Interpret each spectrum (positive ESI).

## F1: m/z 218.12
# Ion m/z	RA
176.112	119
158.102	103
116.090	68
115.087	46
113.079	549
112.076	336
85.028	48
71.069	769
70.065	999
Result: By mass alone: 112.076 C6H10NO+, 70.065 C4H8N+. Commonly read as 70.065 (proline immonium), though other structures fit. Retention 8.3 min.

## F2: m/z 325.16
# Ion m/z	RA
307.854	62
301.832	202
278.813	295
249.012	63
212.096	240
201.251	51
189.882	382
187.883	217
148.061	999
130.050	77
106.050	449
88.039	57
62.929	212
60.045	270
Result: By mass alone: 130.050 C5H8NO3+, 106.050 C3H8NO3+, 88.039 C3H6NO2+, 60.045 C2H6NO+. Retention 10.5 min.

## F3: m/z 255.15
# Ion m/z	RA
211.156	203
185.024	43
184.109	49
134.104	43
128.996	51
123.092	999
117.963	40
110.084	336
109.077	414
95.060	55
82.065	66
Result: By mass alone: 123.092 C7H11N2+, 109.077 C6H9N2+, 95.060 C5H7N2+, 82.065 C5H8N+. Retention 15.1 min.

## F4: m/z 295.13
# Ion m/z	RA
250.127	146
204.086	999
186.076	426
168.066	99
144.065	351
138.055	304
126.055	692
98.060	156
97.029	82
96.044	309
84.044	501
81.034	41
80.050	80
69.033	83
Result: By mass alone: 168.066 C8H10NO3+, 138.055 C7H8NO2+, 126.055 C6H8NO2+, 98.060 C5H8NO+, 97.029 C5H5O2+, 96.044 C5H6NO+, 84.044 C4H6NO+, 69.033 C4H5O+. Commonly read as 84.044 (glutamate or glutamine fragment), though other structures fit. Retention 6.9 min.

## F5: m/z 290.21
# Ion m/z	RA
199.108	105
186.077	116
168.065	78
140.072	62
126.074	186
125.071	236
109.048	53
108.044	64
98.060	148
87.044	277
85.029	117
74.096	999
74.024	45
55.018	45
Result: By mass alone: 108.044 C6H6NO+, 98.060 C5H8NO+, 87.044 C4H7O2+, 85.029 C4H5O2+, 74.096 C4H12N+. Retention 8.2 min.

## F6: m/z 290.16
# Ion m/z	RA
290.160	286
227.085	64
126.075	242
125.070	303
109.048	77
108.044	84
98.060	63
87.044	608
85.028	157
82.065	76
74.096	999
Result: By mass alone: 98.060 C5H8NO+, 87.044 C4H7O2+, 85.028 C4H5O2+, 82.065 C5H8N+, 74.096 C4H12N+. Retention 8.3 min.

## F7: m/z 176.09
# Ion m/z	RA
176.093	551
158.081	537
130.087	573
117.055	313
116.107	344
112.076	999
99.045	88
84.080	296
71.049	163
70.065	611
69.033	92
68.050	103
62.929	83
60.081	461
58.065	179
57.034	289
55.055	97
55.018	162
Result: By mass alone: 158.081 C7H12NO3+, 117.055 C5H9O3+, 116.107 C6H14NO+, 112.076 C6H10NO+, 84.080 C5H10N+, 70.065 C4H8N+, 60.081 C3H10N+, 57.034 C3H5O+. Commonly read as 84.080 (lysine or pipecolate immonium), 70.065 (proline immonium), though other structures fit. Retention 11.4 min.

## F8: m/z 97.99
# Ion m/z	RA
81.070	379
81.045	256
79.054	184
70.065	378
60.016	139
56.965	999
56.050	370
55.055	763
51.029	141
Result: Not annotated. Retention 12.7 min.

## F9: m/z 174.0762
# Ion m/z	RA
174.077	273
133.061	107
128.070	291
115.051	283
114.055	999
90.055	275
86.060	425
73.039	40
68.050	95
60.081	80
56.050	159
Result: By mass alone: 115.051 C4H7N2O2+, 114.055 C5H8NO2+, 90.055 C3H8NO2+, 86.060 C4H8NO+, 68.050 C4H6N+, 60.081 C3H10N+, 56.050 C3H6N+. Retention 10.7 min.

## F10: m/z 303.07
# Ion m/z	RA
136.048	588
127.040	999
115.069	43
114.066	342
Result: By mass alone: 127.040 C6H7O3+, 114.066 C4H8N3O+. Retention 8.9 min.

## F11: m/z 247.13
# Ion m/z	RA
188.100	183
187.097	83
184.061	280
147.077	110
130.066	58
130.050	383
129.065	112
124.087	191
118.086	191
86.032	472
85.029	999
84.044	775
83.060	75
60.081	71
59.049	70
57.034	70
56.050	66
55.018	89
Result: By mass alone: 147.077 C5H11N2O3+, 130.050 C5H8NO3+, 124.087 C6H10N3+, 118.086 C5H12NO2+, 85.029 C4H5O2+, 84.044 C4H6NO+, 83.060 C4H7N2+, 55.018 C3H3O+. Commonly read as 85.029 (the acylcarnitine marker), 84.044 (glutamate or glutamine fragment), though other structures fit. Retention 7.4 min.

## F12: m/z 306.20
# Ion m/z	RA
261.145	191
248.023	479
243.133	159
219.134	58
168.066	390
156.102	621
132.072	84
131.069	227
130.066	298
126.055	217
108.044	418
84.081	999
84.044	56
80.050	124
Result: By mass alone: 130.066 C9H8N+, 84.081 C5H10N+, 84.044 C4H6NO+, 80.050 C5H6N+. Commonly read as 130.066 (indole methylene), 84.081 (lysine or pipecolate immonium), though other structures fit. Retention 7.9 min.

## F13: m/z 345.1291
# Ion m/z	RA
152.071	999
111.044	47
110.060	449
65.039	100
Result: By mass alone: 152.071 C8H10NO2+, 65.039 C5H5+. Retention 10.8 min.

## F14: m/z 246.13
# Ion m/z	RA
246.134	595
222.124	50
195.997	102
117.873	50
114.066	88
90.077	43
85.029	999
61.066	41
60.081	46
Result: By mass alone: 114.066 C4H8N3O+. Retention 9.0 min.

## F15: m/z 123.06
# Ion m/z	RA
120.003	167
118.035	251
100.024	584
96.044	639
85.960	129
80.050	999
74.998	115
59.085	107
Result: No annotation. Retention 20.3 min.

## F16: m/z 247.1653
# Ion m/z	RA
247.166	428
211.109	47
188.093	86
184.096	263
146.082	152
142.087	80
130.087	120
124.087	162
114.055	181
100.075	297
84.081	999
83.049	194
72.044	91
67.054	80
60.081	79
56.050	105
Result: By mass alone: 146.082 C6H12NO3+, 130.087 C6H12NO2+, 124.087 C6H10N3+, 114.055 C5H8NO2+, 84.081 C5H10N+, 83.049 C5H7O+, 72.044 C3H6NO+, 56.050 C3H6N+. Commonly read as 84.081 (lysine or pipecolate immonium), though other structures fit. Retention 11.3 min.

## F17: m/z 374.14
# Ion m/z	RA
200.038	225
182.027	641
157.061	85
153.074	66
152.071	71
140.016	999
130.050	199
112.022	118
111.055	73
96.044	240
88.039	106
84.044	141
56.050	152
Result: By mass alone: 157.061 C6H9N2O3+, 152.071 C8H10NO2+, 130.050 C5H8NO3+, 111.055 C5H7N2O+, 96.044 C5H6NO+, 88.039 C3H6NO2+, 84.044 C4H6NO+, 56.050 C3H6N+. Retention 10.0 min.

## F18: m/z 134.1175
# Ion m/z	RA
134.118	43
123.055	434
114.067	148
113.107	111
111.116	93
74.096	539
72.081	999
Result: By mass alone: 74.096 C4H12N+, 72.081 C4H10N+. Retention 19.6 min.

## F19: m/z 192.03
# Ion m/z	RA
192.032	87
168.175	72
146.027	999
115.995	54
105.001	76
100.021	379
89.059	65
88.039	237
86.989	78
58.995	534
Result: Not annotated. Retention 12.8 min.

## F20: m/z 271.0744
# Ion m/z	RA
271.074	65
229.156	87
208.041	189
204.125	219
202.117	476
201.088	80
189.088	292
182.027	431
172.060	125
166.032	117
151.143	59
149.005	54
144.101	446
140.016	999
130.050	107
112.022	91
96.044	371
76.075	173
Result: By mass alone: 130.050 C5H8NO3+, 96.044 C5H6NO+, 76.075 C3H10NO+. Retention 9.7 min.

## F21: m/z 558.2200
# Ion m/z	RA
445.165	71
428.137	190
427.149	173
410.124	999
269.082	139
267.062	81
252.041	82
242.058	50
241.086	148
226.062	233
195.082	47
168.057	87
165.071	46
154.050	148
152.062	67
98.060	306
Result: By mass alone: 154.050 C7H8NO3+, 98.060 C5H8NO+. Retention 8.8 min.

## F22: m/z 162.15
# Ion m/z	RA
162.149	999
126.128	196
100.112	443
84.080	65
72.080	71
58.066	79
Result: By mass alone: 100.112 C6H14N+, 72.080 C4H10N+, 58.066 C3H8N+. Retention 12.8 min.

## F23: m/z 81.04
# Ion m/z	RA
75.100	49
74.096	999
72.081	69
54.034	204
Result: Unassigned. Retention 20.3 min.

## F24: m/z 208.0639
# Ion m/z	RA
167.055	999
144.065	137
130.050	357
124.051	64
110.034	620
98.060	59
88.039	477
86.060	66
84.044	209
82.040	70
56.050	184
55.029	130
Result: By mass alone: 144.065 C6H10NO3+, 130.050 C5H8NO3+, 88.039 C3H6NO2+, 86.060 C4H8NO+, 84.044 C4H6NO+, 82.040 C3H4N3+, 56.050 C3H6N+, 55.029 C2H3N2+. Commonly read as 84.044 (glutamate or glutamine fragment), though other structures fit. Retention 8.1 min.

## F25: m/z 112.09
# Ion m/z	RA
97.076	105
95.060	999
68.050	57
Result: No annotation. Retention 10.7 min.

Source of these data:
Organism or sample type: Homo sapiens
MS platform: Q Exactive
Study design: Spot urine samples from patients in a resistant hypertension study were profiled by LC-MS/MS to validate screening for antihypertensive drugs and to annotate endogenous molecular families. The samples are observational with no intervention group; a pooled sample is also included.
This injection: material: urine; clinical group: resistant hypertension patients; extract: chloroform/methanol/water (1:3:1); smoking: NonSmoker; method: pHILIC, Q Exactive, positive mode MS/MS
Dataset: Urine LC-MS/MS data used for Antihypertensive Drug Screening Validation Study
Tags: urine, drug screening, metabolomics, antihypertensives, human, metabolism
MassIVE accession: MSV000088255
